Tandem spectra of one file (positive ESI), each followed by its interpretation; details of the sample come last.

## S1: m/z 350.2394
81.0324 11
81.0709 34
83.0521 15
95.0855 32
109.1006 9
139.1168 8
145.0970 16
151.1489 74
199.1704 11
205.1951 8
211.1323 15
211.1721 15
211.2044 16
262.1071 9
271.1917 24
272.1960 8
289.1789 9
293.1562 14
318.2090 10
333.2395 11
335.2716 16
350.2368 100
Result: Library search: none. Formula: undetermined. Small ions: 109.1006 C8H13+, 95.0855 C7H11+. RT 5.8 min.

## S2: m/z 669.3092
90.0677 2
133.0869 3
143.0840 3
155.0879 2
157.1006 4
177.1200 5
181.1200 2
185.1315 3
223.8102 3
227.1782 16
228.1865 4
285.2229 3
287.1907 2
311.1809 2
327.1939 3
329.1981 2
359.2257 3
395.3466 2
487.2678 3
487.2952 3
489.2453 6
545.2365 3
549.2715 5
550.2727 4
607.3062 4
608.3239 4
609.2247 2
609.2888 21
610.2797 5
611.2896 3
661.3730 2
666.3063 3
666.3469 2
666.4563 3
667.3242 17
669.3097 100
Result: Fragments: 549.2715 C29H41O10+, 489.2453 C25H38NaO8+, 227.1782 C17H23+. Best ion formula, uncertain: C31H50NaO14+. Confidence 0.84. RT 5.8 min.

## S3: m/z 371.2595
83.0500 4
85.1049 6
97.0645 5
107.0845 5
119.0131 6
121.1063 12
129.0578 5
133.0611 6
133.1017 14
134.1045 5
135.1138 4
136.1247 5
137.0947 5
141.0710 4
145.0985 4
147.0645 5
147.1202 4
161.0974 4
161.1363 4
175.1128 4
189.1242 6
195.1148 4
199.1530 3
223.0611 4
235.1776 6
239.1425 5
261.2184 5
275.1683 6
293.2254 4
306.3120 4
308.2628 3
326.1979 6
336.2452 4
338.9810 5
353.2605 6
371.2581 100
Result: Composition C24H35O3+; not identified further. A better scan would help confirm this. RT 5.8 min.

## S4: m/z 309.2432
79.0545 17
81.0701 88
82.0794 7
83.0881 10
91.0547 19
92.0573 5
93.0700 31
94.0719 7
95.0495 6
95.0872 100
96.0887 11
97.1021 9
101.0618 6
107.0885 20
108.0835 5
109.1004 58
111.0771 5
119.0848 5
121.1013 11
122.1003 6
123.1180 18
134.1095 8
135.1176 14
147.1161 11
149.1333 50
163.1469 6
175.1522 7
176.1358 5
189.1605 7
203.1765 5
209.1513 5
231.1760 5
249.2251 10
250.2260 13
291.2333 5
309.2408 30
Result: Composition C19H33O3+; not identified further. A better scan would help confirm this. RT 5.8 min.

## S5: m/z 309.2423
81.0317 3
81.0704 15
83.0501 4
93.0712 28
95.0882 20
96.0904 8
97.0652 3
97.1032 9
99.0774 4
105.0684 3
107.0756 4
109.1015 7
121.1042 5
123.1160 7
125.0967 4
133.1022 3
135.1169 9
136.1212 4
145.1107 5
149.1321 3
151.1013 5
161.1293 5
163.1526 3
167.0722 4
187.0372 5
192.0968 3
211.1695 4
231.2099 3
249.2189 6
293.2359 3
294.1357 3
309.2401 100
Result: Peaks explained: 135.1169 C10H15+, 109.1015 C8H13+, 81.0704 C6H9+. Composition C19H33O3+; not identified further. RT 5.8 min.

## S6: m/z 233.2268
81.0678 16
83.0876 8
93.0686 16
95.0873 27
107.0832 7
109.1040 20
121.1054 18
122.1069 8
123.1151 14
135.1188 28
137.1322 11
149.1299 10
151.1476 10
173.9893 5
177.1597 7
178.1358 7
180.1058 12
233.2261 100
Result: Composition C17H29+; not identified further. A better scan would help confirm this. Much of the strong signal is not assigned to this ion. RT 5.8 min.

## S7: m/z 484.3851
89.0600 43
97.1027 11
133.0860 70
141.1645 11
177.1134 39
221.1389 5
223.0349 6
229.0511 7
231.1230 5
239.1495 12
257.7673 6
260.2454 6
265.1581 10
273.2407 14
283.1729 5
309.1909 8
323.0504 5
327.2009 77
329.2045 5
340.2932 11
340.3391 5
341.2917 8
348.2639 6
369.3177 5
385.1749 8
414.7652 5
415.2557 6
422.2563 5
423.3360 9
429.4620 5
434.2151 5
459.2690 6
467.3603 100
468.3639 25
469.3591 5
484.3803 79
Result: Best ion formula, uncertain: C24H54NO8+. A better scan would help confirm this. Confidence 0.74. RT 5.9 min.

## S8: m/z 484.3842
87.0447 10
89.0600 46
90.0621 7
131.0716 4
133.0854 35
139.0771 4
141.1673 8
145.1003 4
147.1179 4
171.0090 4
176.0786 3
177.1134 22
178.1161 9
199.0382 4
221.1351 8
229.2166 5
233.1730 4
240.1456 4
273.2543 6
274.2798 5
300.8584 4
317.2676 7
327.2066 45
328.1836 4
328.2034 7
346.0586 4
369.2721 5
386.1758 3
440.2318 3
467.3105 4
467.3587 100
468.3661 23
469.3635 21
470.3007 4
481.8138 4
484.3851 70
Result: Best ion formula, uncertain: C24H54NO8+. A better scan would help confirm this. Confidence 0.73. RT 5.9 min.

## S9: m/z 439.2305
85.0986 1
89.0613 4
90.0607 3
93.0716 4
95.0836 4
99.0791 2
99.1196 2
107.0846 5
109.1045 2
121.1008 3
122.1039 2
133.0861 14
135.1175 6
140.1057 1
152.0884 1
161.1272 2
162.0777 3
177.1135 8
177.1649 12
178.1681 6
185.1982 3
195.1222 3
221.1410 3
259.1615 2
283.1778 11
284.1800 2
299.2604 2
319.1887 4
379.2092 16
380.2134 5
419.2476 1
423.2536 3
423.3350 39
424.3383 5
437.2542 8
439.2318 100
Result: Best ion formula, uncertain: C21H36NaO8+. A better scan would help confirm this. RT 5.9 min.

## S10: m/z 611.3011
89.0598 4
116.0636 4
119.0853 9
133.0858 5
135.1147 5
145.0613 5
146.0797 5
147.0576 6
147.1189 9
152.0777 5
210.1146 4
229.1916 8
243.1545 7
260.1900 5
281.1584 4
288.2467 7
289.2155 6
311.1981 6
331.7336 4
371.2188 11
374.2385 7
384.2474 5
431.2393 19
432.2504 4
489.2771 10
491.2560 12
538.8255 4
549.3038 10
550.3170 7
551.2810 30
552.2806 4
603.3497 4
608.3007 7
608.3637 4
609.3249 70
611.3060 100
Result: Best ion formula, uncertain: C29H48NaO12+. A better scan would help confirm this. RT 5.9 min.

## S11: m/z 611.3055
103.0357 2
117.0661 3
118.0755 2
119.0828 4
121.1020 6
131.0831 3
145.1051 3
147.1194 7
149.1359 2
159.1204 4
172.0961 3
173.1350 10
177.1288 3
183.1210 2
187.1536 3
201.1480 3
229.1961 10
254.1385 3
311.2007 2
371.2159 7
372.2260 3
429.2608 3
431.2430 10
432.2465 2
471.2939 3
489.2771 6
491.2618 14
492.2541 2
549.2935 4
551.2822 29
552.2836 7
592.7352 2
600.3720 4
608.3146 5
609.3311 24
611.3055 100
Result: Best ion formula, uncertain: C29H48NaO12+. A better scan would help confirm this. RT 5.9 min.

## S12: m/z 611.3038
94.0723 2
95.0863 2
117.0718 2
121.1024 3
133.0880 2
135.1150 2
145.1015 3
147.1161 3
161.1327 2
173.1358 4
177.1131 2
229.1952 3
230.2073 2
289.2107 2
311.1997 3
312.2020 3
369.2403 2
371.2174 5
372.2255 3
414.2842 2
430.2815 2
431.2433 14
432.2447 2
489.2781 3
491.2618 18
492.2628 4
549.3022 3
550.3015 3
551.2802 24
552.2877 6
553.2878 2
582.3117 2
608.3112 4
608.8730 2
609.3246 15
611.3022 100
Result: Best ion formula, uncertain: C29H48NaO12+. A better scan would help confirm this. Confidence 0.86. RT 5.9 min.

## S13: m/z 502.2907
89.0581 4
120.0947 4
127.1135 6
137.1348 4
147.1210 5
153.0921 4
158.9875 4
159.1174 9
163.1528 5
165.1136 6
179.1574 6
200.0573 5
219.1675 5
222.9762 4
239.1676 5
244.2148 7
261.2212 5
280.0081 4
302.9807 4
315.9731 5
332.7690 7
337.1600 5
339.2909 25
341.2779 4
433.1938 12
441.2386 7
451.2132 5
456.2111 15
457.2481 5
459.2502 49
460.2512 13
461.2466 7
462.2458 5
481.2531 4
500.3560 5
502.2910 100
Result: Main product ions: 459.2502 C21H41NaO7P+, 441.2386 C21H39NaO6P+, 261.2212 C18H29O+, 159.1174 C12H15+. A weak lead: LPE 18:1, C23H46NO7P, [M+Na]+. Confidence 0.58. RT 5.9 min.

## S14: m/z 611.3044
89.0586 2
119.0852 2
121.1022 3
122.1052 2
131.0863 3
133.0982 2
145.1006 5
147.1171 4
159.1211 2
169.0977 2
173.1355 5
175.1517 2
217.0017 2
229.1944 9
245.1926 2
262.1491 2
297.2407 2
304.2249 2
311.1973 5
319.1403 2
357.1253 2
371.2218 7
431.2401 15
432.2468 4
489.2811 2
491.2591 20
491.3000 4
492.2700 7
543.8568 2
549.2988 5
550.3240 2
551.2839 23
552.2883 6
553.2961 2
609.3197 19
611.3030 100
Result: Best ion formula, uncertain: C29H48NaO12+. A better scan would help confirm this. Confidence 0.82. RT 6.0 min.

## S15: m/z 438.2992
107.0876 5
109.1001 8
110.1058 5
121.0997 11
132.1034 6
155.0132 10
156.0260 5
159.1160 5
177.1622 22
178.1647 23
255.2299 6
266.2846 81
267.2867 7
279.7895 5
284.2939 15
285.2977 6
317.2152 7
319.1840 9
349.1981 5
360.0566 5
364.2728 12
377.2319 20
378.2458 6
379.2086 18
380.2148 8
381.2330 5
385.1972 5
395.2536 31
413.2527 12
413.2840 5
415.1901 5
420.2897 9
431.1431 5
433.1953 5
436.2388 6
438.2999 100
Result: Main product ions: 395.2536 C19H40O6P+, 284.2939 C18H38NO+, 266.2846 C18H36N+. Best ion formula, uncertain: C21H45NO6P+. Confidence 0.82. RT 6.0 min.

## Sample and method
Sample origin: Homo sapiens
MS platform: maXis impact HD
Preparation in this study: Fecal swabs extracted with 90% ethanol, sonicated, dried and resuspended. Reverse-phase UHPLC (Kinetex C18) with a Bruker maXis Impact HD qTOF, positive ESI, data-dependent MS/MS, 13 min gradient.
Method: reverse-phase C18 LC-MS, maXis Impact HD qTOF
Material: stool (fecal swab)
Extract: 90% ethanol-water
Data set: American Gut Phase 1 - Metabolomics
